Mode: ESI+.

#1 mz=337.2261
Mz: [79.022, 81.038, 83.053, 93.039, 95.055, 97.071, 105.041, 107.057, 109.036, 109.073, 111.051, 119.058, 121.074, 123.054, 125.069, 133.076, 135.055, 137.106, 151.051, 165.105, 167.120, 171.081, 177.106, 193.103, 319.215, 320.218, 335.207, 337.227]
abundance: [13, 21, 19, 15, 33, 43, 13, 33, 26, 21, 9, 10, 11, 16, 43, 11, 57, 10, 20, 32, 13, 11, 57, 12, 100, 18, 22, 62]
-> Mass differences fit H2O to 319.215. Small ions: 133.076 C8H9N2+. Elutes at 285 s.

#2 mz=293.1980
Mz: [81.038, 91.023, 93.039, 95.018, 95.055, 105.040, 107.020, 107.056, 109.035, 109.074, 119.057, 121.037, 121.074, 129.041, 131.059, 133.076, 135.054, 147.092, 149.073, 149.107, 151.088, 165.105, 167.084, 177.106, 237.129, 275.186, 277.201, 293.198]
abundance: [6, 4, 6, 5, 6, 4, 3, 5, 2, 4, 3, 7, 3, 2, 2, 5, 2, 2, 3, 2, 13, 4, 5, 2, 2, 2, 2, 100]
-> Mass differences fit H2O to 275.186. Small ions: 149.107 C9H13N2+, 133.076 C8H9N2+. Elutes at 285 s.

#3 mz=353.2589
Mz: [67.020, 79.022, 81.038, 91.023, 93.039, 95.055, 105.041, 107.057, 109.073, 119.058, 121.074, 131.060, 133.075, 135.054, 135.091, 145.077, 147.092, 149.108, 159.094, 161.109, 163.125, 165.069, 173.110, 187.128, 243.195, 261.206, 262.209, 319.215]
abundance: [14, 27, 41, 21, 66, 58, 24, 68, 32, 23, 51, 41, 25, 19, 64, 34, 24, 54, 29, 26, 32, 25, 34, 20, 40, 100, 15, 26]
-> Small ions: 135.091 C8H11N2+, 131.060 C8H7N2+. Elutes at 288 s.

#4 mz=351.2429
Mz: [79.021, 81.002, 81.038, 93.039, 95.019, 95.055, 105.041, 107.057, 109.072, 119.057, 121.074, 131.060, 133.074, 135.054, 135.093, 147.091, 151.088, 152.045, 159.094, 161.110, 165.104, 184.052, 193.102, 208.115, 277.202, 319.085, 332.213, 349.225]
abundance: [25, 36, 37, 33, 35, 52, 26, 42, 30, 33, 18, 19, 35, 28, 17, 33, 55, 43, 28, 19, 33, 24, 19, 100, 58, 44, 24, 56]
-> Tentative composition C23H31N2O+. A better scan would help confirm this. Much of the strong signal is not assigned to this ion. Elutes at 297 s.

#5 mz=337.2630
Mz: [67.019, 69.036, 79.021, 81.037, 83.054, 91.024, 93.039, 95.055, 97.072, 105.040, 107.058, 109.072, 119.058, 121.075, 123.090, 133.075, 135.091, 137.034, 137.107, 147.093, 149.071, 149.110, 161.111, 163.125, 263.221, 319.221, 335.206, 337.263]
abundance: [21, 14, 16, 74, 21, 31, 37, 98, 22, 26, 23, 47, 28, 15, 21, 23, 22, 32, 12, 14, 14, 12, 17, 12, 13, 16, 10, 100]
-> Small ions: 137.107 C8H13N2+, 137.034 C6H5N2O2+, 135.091 C8H11N2+, 133.075 C8H9N2+, 67.019 C4H3O+. Elutes at 299 s.

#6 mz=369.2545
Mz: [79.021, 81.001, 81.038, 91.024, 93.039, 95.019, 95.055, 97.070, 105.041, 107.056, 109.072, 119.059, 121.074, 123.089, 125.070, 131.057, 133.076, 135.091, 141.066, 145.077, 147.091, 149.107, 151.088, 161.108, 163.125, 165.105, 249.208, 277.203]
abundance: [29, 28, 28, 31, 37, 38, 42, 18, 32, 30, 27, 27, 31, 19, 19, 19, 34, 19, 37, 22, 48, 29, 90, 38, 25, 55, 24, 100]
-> Tentative composition C23H33N2O2+. Another ion of the same compound would help confirm this. Much of the strong signal is not assigned to this ion. Elutes at 301 s.

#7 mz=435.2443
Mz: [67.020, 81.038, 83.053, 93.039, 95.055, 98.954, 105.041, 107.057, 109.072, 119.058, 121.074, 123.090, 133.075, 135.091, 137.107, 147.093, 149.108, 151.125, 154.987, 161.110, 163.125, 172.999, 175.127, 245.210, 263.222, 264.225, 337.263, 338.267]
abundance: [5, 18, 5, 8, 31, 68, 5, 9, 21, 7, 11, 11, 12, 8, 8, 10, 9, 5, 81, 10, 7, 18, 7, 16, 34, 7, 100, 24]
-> Small ions: 137.107 C8H13N2+, 135.091 C8H11N2+, 133.075 C8H9N2+. Elutes at 301 s.

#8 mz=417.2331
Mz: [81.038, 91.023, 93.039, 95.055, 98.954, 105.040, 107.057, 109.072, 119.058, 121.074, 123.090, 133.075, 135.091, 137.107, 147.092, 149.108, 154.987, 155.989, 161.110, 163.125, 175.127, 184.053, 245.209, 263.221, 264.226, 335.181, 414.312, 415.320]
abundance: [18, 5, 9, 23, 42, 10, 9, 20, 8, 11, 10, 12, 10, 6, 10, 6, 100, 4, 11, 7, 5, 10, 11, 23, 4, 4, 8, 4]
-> Small ions: 147.092 C9H11N2+, 137.107 C8H13N2+. Elutes at 301 s.

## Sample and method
Species: Clitocybe sclerotoidea
Mass spectrometer: impact HD
Run details: extract: methanol; setting: wild collected, mushroom festival, rural; material: mushroom fruiting body tissue
Title: Mount Pisgah Mushrooms 2019 Samples
